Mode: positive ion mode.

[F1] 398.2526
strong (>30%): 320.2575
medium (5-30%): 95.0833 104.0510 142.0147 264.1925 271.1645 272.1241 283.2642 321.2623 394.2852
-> Tentative formulas, best first: C21H36NO6+ (score 0.19, explains 51%). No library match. RT 10.8 min.

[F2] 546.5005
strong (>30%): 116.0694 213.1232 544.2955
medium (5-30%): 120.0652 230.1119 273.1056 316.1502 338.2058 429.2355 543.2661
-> By mass alone: 116.0694 C5H10NO2+. No formula scored well. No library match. RT 4.6 min.

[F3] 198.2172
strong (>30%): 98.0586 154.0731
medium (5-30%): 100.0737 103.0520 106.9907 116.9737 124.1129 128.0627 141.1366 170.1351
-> No formula scored well. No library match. RT 8.1 min.

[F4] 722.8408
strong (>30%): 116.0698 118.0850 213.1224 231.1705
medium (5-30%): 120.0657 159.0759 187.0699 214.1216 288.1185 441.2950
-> By mass alone: 118.0850 C5H12NO2+, 116.0698 C5H10NO2+. No formula scored well. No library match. RT 5.6 min.

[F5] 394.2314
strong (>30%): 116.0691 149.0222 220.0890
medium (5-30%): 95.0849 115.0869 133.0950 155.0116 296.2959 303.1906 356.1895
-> Best ion formula, uncertain: C20H37KNO4+. This ion alone may not settle the call. Much of the strong signal is not assigned to this ion. RT 10.4 min.

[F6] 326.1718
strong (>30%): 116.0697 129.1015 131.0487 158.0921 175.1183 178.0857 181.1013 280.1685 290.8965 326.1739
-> Best ion formula, uncertain: C20H24NO3+. RT 7.0 min.

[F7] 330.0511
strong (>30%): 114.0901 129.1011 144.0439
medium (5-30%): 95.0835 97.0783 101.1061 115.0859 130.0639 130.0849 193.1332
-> Composition C15H12N3O4S+; not identified further. A better scan would help confirm this. Much of the strong signal is not assigned to this ion. RT 6.8 min.

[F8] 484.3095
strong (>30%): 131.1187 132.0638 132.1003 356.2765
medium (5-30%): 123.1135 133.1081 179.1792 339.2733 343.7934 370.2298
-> By mass alone: 132.0638 C5H10NO3+, 131.1187 C6H15N2O+. No formula scored well. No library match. RT 10.3 min.

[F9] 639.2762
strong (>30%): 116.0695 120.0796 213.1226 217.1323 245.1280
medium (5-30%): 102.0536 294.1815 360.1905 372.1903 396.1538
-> By mass alone: 116.0695 C5H10NO2+, 102.0536 C4H8NO2+. No formula scored well. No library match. RT 4.8 min.

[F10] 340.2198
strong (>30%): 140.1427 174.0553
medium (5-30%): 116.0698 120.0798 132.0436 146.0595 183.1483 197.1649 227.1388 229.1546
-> By mass alone: 140.1427 C9H18N+, 116.0698 C5H10NO2+. No formula scored well. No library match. RT 5.0 min.

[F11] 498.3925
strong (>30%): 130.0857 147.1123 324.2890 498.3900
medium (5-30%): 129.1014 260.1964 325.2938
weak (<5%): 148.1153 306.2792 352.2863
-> C27H52N3O5+; most likely C27H51N3O5 as [M+H]+. No structure assigned. RT 8.9 min.
Peak formulas, by exact mass: 498.3900 C27H52N3O5+ precursor | 324.2890 C20H38NO2+ | 147.1123 C6H15N2O2+ | 130.0857 C6H12NO2+

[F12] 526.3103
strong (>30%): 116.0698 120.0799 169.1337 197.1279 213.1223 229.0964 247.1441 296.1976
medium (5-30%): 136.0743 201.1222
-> By mass alone: 116.0698 C5H10NO2+. No formula scored well. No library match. RT 5.4 min.

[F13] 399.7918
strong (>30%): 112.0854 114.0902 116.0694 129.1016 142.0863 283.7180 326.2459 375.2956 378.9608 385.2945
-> By mass alone: 116.0694 C5H10NO2+. No formula scored well. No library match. RT 6.3 min.

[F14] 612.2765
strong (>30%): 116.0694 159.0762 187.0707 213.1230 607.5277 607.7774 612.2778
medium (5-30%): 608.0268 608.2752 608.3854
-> By mass alone: 116.0694 C5H10NO2+. No formula scored well. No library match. RT 5.1 min.

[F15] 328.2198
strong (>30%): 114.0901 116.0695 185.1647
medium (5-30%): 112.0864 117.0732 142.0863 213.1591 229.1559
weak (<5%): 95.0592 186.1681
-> Tentatively Ile-Val-Pro, CCC(C)C(N)C(=O)NC(C(=O)N1CCCC1C(=O)O)C(C)C or a related isomer (C16H29N3O4, [M+H]+). Likely class: Carboxylic acids and derivatives. RT 5.0 min.
Ranked candidates for C16H29N3O4 [M+H]+: Ile-Val-Pro, CCC(C)C(N)C(=O)NC(C(=O)N1CCCC1C(=O)O)C(C)C 0.08 | Leu-Val-Pro, CC(C)CC(N)C(=O)NC(C(=O)N1CCCC1C(=O)O)C(C)C 0.07 | Val-Ile-Pro, CCC(C)C(NC(=O)C(N)C(C)C)C(=O)N1CCCC1C(=O)O 0.05 | Val-Leu-Pro, CC(C)CC(NC(=O)C(N)C(C)C)C(=O)N1CCCC1C(=O)O 0.04 | not listed 0.76
Peak formulas, by exact mass: 213.1591 C11H21N2O2+ | 185.1647 C10H21N2O+ | 142.0863 C7H12NO2+ | 116.0695 C5H10NO2+ | 114.0901 C6H12NO+ | 112.0864 C5H10N3+ | 95.0592 C5H7N2+

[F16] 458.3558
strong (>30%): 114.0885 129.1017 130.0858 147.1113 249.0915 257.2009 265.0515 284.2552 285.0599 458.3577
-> C24H48N3O5+; most likely C24H47N3O5 as [M+H]+. No structure assigned. A better scan would help confirm this. RT 8.0 min.
Ranked candidates for C24H47N3O5 [M+H]+: CCCCCCCCCC(O)CC(=O)NC(C(=O)NC(CCCCN)C(=O)O)C(C)CC (in silico) 0.08 | CCCCCCCCCC(O)CC(=O)NC(CC(C)C)C(=O)NC(CCCCN)C(=O)O (in silico) 0.06 | not listed 0.86
Peak formulas, by exact mass: 458.3577 C24H48N3O5+ precursor | 284.2552 C17H34NO2+ | 147.1113 C6H15N2O2+ | 130.0858 C6H12NO2+

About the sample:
Organism: Photorhabdus or Xenorhabdus
MS platform: impact
Preparation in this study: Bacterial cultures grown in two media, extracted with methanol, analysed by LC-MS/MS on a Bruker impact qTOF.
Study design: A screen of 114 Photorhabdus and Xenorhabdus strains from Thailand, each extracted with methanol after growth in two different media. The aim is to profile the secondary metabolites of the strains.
Method: Bruker impact qTOF LC-MS/MS
Material: bacterial culture extract
Extract: methanol
Title: PhotoXeno Thai screen
Tags: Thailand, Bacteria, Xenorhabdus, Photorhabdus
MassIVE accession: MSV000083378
